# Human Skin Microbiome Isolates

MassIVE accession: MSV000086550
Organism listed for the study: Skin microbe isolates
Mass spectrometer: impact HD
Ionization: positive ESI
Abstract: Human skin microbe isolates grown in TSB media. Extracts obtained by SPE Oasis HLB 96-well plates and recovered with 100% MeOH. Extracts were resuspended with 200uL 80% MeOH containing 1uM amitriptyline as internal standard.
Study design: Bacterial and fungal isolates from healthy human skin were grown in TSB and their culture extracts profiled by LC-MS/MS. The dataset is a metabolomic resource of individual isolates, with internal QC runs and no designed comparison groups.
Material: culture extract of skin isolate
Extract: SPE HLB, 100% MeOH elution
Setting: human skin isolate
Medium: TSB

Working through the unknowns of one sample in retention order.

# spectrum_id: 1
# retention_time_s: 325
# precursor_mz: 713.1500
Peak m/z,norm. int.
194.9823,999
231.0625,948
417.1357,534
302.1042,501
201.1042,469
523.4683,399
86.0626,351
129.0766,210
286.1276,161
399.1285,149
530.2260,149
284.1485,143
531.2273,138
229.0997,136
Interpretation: No formula scored well. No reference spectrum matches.

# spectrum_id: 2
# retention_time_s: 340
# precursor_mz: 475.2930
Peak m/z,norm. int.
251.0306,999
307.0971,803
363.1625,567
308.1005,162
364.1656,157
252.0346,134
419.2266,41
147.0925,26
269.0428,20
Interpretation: Best ion formula, uncertain: C26H35N8O+. This ion alone may not settle the call. Much of the strong signal is not assigned to this ion.

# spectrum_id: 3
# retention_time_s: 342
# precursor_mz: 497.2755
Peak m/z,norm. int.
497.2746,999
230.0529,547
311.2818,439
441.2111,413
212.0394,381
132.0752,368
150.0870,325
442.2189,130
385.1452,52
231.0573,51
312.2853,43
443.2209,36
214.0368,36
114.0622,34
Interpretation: Neutral losses: C4H8 to 441.2111. Best ion formula, uncertain: C26H34N8NaO+. A better scan would help confirm this.
